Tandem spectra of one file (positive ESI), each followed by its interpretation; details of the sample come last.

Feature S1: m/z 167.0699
67.0542=19% C5H7+ (loss of C4H4O3)
69.0698=20% C5H9+ (loss of C4H2O3)
79.0541=41% C6H7+ (loss of C3H4O3)
81.0697=24% C6H9+ (loss of C3H2O3)
83.0490=24% C5H7O+ (loss of C4H4O2)
93.0697=58% C7H9+ (loss of C2H2O3)
95.0489=18% C6H7O+ (loss of C3H4O2)
95.0853=17% C7H11+ (loss of C2O3)
97.0645=34% C6H9O+ (loss of C3H2O2)
107.0853=46%
109.0645=18% C7H9O+ (loss of C2H2O2)
111.0438=18% C6H7O2+ (loss of C3H4O)
121.0645=77% C8H9O+ (loss of CH2O2)
121.1009=46%
125.0594=38% C7H9O2+ (loss of C2H2O)
125.0818=18%
139.0751=28% C8H11O2+ (loss of CO)
149.0231=19%
149.0591=27% C9H9O2+ (loss of H2O)
149.0957=35%
150.0543=20%
167.0698=100% precursor
-> C9H11O3+; most likely C9H10O3 as [M+H]+. No structure assigned. (p = 0.78). Eluted at 8 s.

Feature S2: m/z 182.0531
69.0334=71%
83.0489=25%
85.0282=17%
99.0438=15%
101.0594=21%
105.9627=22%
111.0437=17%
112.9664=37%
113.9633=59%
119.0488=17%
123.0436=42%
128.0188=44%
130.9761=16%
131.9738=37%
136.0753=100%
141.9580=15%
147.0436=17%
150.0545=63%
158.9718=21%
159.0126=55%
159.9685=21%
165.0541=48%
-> By mass alone: 85.0282 C4H5O2+. Eluted at 18 s.

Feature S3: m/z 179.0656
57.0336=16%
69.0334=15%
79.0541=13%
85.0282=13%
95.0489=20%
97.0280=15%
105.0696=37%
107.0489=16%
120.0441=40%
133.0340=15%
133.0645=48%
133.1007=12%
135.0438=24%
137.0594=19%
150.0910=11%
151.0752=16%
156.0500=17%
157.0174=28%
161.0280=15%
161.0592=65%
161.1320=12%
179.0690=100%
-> By mass alone: 97.0280 C5H5O2+, 95.0489 C6H7O+. Eluted at 19 s.

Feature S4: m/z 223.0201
58.0652=10% C3H8N+ (loss of C3H3NO3S2)
74.0057=13% C2H4NS+ (loss of C4H7NO3S)
82.0230=6%
86.0597=3%
111.0437=3%
119.0488=10%
122.0267=100% C3H8NO2S+ (loss of C3H3NOS)
122.0541=18%
135.0436=4%
149.0229=13%
149.0593=4%
158.0807=4%
163.0400=5%
177.9986=9% C5H8NO2S2+ (loss of CH3NO)
178.1220=9%
181.0523=5%
181.0855=6%
182.0473=5%
195.0251=13% C5H11N2O2S2+ (loss of CO)
205.0841=6%
223.0205=4% precursor
-> The ion is C6H11N2O3S2+. A better scan would help confirm this. (p = 0.92). Eluted at 23 s.
Ranked candidates: Cystine, NC(CSSCC(N)C(=O)O)C(=O)O as [M+H-H2O]+: 30%; 7-amino-6-oxo-1,2,5-dithiazocane-4-carboxylic acid, NC1CSSCC(C(=O)O)NC1=O as [M+H]+: 11%; 3,8-diamino-1,5,6-oxadithionane-2,9-dione, NC1CSSCC(N)C(=O)OC1=O as [M+H]+: 3%; other: 56%

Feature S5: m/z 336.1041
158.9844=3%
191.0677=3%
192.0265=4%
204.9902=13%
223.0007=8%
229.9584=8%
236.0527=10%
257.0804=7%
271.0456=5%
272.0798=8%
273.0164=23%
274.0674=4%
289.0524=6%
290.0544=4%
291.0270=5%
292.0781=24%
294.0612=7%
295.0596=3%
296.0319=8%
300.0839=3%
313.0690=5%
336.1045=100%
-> Losses from the precursor: 2 H2O to 300.0839. Eluted at 34 s.

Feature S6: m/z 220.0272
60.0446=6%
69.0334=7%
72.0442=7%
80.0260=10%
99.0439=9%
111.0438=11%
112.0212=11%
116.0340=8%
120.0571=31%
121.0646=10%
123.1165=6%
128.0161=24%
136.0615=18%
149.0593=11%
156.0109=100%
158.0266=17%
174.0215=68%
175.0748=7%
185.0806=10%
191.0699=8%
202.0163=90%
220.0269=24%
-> Losses from the precursor: H2O to 202.0163, CH2O2 to 174.0215, CH2O2 + H2O to 156.0109. Formula candidates: C7H10NO5S+ (score 0.81, explains 71%). Top candidate: [M+H]+ of C7H9NO5S. If C7H10NO5S+: assigned ions: 202.0163 C7H8NO4S+, 174.0215 C6H8NO3S+, 158.0266 C6H8NO2S+, 156.0109 C6H6NO2S+, 128.0161 C5H6NOS+, 116.0340 C4H6NO3+, 112.0212 C5H6NS+, 111.0438 C6H7O2+, 99.0439 C5H7O2+, 72.0442 C3H6NO+, 69.0334 C4H5O+, 60.0446 C2H6NO+. Eluted at 44 s.

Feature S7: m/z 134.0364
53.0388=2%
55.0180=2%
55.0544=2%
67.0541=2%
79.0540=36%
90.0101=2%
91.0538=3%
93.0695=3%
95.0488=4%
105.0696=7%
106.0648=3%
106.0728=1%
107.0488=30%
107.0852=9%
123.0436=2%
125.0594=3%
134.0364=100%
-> By mass alone: 55.0544 C4H7+, 55.0180 C3H3O+. Eluted at 59 s.

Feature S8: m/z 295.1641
81.0698=4%
86.0962=96% C5H12N+
93.0697=3%
119.0487=4% C8H7O+ (loss of C7H16N2O3)
132.1016=4%
136.0617=31%
136.0754=100% C8H10NO+ (loss of C7H13NO3)
137.0788=4%
153.0178=7% C7H5O4+ (loss of C8H18N2)
165.0545=4% C9H9O3+ (loss of C6H14N2O)
182.0808=10% C9H12NO3+ (loss of C6H11NO)
241.0857=4%
249.1600=3%
258.0833=5%
259.0935=5%
266.9819=4%
277.2156=6%
278.1134=4%
295.1642=10% precursor
-> Likely Ile-Tyr, CCC(C)C(N)C(=O)NC(Cc1ccc(O)cc1)C(=O)O or a close isomer (C15H22N2O4, [M+H]+). (p = 0.72). Eluted at 72 s.
Ranked candidates for C15H22N2O4 [M+H]+: H-Leu-Tyr-OH, CC(C)CC(N)C(=O)NC(Cc1ccc(O)cc1)C(=O)O: 30%; Ile-Tyr, CCC(C)C(N)C(=O)NC(Cc1ccc(O)cc1)C(=O)O: 6%; H-Tyr-Leu-OH, CC(C)CC(NC(=O)C(N)Cc1ccc(O)cc1)C(=O)O: 6%; other: 58%

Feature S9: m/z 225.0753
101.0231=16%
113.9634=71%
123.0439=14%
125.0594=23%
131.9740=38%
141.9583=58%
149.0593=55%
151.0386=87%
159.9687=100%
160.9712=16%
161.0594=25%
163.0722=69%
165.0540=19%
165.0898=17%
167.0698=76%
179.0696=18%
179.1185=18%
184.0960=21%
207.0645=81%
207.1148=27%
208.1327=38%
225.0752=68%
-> C11H13O5+; most likely C11H12O5 as [M+H]+. No structure assigned. Eluted at 125 s.

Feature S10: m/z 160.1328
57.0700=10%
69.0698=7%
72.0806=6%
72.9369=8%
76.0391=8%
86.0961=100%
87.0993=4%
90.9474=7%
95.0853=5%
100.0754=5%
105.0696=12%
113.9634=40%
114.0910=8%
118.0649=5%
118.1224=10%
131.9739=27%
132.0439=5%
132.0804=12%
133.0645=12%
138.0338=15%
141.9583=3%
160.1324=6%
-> The ion is C8H18NO2+. Eluted at 130 s.

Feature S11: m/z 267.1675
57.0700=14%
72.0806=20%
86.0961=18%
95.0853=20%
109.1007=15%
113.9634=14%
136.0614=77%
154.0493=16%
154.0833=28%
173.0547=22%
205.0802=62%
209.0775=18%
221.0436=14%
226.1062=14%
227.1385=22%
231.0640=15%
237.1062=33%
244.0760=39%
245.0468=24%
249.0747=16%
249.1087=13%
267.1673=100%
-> The ion is C12H24N2NaO3+. This ion alone may not settle the call. Eluted at 131 s.

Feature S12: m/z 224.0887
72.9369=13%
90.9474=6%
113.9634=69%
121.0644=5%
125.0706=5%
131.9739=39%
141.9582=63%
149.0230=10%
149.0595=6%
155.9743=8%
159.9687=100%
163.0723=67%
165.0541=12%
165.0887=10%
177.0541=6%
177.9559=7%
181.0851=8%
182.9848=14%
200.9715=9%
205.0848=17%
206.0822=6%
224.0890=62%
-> The ion is C9H15NNaO4+. This ion alone may not settle the call. Some main peaks are unassigned, so the spectrum may be mixed. Eluted at 145 s.

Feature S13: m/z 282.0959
69.0698=7% C5H9+
81.0698=5% C6H9+
83.0853=5% C6H11+ (loss of C7H5NO6)
87.0438=8% C4H7O2+ (loss of C9H9NO4)
95.0853=7% C7H11+ (loss of C6H5NO6)
97.1010=6% C7H13+ (loss of C6H3NO6)
140.0702=7%
196.0713=16%
203.0695=6% C12H11O3+ (loss of CH5NO3)
205.0490=100% C11H9O4+ (loss of C2H7NO2)
206.0523=7%
219.0643=6% C12H11O4+ (loss of CH5NO2)
229.0490=14% C13H9O4+ (loss of 2 H2O + NH3)
236.1028=6%
245.0803=6%
247.0593=30% C13H11O5+ (loss of H2O + NH3)
249.1060=6%
258.0911=15%
260.0866=16%
263.0801=15%
264.0989=13%
265.0699=46% C13H13O6+ (loss of NH3)
-> C13H16NO6+; most likely C13H12O6 as [M+NH4]+. No structure assigned. A better scan would help confirm this. (p = 0.84). Eluted at 158 s.

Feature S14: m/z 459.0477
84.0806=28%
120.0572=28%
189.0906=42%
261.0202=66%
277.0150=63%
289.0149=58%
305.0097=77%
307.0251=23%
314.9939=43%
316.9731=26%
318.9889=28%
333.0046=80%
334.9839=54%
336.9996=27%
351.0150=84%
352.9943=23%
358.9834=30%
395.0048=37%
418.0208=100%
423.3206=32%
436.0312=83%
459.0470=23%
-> By mass alone: 84.0806 C5H10N+. Often a marker: 84.0806 (lysine or pipecolate immonium); isomers are possible. Eluted at 174 s.

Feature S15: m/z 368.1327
136.0755=100% C8H10NO+
165.0993=13%
166.1024=10%
174.0754=8% C7H12NO4+ (loss of C10H10O4)
188.0701=46% C11H10NO2+ (loss of C6H12O6)
205.0971=30%
207.0645=45% C11H11O4+ (loss of C6H11NO4)
208.0685=9%
208.0962=22% C11H14NO3+ (loss of C6H8O5)
211.1050=28%
212.1086=9%
217.0494=21% C12H9O4+ (loss of C5H13NO4)
219.0646=14% C12H11O4+ (loss of C5H11NO4)
255.1311=32%
280.0630=21%
305.0097=30%
308.0257=13%
322.0706=17%
323.0188=15%
324.0534=15%
324.1885=23%
328.0255=24%
-> Best ion formula, uncertain: C17H22NO8+. A better scan would help confirm this. (p = 0.80). Eluted at 179 s.

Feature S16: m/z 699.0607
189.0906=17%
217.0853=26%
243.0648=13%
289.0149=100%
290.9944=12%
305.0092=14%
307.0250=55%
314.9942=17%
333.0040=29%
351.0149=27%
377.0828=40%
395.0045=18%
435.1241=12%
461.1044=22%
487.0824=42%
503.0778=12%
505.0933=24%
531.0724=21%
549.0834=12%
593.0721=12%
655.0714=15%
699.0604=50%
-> Losses from the precursor: CO2 to 655.0714. Eluted at 180 s.

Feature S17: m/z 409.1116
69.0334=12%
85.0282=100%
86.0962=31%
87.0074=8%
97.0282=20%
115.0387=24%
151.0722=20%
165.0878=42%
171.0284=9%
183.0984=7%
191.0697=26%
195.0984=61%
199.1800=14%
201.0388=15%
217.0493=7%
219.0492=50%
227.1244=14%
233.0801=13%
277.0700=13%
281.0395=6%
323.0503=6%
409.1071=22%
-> Losses from the precursor: C5H8O4 to 277.0700, C6H8O6 to 233.0801. By mass alone: 171.0284 C7H7O5+, 115.0387 C5H7O3+, 97.0282 C5H5O2+, 87.0074 C3H3O3+, 86.0962 C5H12N+, 85.0282 C4H5O2+, 69.0334 C4H5O+. Often a marker: 86.0962 (leucine or isoleucine immonium); isomers are possible. Eluted at 181 s.

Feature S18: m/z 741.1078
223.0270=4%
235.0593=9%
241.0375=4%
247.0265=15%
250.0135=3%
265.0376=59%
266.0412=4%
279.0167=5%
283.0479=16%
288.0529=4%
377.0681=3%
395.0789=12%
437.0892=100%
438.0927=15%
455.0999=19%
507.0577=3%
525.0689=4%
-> Formula candidates: C34H29O17S+ (score 0.33, explains 97%). Eluted at 188 s.

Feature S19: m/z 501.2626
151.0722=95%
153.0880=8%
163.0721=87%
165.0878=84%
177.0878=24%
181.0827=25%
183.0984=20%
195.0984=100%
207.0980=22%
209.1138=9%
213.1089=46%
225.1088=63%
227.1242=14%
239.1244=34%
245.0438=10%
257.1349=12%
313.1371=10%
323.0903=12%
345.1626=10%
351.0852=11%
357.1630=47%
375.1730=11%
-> Not annotated. Eluted at 192 s.

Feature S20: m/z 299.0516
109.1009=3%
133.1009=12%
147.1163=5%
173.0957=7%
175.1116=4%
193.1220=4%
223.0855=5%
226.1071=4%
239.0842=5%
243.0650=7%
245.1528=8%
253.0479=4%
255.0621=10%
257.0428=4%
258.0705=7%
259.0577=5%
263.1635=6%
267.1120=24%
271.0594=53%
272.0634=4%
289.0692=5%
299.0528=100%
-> Best ion formula, uncertain: C14H12NaO6+. Eluted at 192 s.

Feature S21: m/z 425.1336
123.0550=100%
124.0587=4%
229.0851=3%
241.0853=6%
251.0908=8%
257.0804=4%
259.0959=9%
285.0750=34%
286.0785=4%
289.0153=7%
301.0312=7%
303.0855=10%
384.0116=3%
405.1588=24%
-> By mass alone: 123.0550 C6H7N2O+. Formula candidates: C22H21N2O7+ (score 0.17, explains 68%). Eluted at 197 s.

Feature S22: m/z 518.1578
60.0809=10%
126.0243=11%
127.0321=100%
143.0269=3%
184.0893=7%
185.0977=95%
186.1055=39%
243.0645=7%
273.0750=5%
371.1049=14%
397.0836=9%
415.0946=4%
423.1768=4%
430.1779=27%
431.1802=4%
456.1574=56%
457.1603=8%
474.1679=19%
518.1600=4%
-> Losses from the precursor: CO2 to 474.1679. By mass alone: 60.0809 C3H10N+. Formula candidates: C24H28N3O8S+ (score 0.28, explains 98%). Eluted at 198 s.

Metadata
Species: Alternaria
Mass spectrometer: Q Exactive
Study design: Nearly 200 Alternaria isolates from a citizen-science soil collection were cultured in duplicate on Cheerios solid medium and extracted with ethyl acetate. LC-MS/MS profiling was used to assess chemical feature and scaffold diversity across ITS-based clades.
Extract: ethyl acetate
Material: fungal culture extract
Method: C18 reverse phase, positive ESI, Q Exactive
Time: 3 weeks
Study: Chemical and Genetic Fungal Diversity
Tags: LCMS, ALTERNARIA
